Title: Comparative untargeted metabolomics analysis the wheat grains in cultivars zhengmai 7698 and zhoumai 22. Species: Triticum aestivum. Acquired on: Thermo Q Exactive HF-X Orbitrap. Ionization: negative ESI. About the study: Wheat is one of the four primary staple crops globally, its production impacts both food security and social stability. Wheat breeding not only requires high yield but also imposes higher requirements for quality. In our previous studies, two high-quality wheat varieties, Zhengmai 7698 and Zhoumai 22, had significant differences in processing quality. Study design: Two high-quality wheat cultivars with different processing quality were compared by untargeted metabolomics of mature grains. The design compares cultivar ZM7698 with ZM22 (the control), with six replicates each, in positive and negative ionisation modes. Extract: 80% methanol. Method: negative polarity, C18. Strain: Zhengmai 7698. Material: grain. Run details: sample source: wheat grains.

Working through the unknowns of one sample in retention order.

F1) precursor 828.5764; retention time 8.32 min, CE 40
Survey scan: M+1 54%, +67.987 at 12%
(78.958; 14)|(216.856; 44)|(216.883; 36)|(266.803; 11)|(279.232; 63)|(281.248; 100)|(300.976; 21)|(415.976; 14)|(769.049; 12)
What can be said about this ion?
Ion formula C45H83NO10P-; adduct and structure open. This scan alone may not settle the call.

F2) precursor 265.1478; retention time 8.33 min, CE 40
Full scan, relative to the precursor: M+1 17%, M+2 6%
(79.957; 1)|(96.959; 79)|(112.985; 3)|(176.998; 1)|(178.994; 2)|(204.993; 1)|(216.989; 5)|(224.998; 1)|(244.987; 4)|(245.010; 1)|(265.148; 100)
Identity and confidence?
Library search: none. Ranked ion formulas (unconfirmed): C12H25O4S-, score 0.68. Top candidate: [M-H]- of C12H26O4S.

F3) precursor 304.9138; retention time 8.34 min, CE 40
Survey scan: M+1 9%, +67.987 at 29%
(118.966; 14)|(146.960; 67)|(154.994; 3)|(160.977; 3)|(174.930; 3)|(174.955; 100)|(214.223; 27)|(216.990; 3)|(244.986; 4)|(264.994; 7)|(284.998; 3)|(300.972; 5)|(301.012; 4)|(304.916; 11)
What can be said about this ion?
Likely inorganic or metal-containing ion. Estimated probability 0.80.

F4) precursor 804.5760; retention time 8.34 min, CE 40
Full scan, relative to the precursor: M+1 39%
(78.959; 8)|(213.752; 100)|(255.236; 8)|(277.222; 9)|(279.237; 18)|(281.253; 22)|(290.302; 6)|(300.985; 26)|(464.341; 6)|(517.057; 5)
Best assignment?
Ion formula probably C43H83NO10P-. Some main peaks are unassigned, so the spectrum may be mixed.

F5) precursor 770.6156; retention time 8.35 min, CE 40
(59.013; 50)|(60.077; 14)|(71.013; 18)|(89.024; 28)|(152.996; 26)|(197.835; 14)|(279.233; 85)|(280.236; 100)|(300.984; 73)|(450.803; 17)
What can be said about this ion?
Ion formula probably C44H84NO9-. This scan alone may not settle the call. The spectrum may be mixed.

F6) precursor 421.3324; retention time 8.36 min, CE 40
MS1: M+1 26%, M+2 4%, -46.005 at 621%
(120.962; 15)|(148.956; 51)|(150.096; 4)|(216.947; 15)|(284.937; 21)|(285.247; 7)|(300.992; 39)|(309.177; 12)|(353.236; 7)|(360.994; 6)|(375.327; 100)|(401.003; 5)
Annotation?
Ion formula C26H45O4-; adduct and structure open. This ion alone may not settle the call. Some main peaks are unassigned, so the spectrum may be mixed.

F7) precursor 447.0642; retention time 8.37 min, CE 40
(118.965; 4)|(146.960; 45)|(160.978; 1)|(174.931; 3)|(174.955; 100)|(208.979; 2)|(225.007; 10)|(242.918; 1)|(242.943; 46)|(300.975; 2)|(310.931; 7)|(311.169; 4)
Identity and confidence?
Likely inorganic or metal-containing ion. Estimated probability 0.80. The spectrum may be mixed.

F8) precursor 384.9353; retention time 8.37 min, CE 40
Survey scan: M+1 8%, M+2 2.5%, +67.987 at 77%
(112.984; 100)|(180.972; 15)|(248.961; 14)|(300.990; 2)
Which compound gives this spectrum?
Likely salt cluster ion: C6O6F9Na2-. Estimated probability 0.96.

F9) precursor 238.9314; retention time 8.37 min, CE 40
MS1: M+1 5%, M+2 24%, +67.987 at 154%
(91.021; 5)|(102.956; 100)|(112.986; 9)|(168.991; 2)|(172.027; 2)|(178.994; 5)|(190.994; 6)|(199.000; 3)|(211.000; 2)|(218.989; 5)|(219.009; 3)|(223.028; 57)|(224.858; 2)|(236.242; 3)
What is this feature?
Likely salt cluster ion: C3H3O6ClNa3-. Estimated probability 0.93.

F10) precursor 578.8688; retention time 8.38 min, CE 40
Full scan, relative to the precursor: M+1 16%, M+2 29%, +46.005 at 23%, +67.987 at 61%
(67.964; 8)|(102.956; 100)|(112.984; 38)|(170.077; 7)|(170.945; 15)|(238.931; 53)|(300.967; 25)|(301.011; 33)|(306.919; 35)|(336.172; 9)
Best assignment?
Likely inorganic or metal-containing ion. Estimated probability 0.80.

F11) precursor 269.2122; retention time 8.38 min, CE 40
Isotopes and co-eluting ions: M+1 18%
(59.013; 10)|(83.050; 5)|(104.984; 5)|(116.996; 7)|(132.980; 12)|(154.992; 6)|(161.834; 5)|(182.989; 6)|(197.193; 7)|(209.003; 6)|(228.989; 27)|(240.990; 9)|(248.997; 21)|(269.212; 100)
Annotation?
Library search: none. Formula: undetermined.

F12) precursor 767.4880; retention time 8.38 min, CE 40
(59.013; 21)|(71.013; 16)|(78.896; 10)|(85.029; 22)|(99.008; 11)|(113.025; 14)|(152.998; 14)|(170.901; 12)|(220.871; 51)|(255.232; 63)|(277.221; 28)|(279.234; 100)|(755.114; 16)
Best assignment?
Ion formula probably C42H72O10P-. This scan alone may not settle the call. The spectrum may be mixed.

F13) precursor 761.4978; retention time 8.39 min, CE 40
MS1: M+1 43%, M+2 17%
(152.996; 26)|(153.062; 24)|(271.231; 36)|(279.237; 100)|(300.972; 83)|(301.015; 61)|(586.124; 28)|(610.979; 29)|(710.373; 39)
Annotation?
Ion formula probably C40H74O11P-. Some main peaks are unassigned, so the spectrum may be mixed.

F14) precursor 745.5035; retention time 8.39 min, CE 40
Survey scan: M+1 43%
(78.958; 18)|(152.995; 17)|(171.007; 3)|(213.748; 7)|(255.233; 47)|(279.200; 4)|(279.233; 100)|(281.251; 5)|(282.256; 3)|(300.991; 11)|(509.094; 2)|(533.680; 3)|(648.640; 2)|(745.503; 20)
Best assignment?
Ion formula probably C40H74O10P-. This spectrum alone may not be enough to confirm it.

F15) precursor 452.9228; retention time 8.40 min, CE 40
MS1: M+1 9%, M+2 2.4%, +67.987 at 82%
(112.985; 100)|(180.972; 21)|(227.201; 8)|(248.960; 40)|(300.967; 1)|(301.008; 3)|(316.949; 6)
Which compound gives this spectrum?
Likely inorganic or metal-containing ion. Estimated probability 0.80.
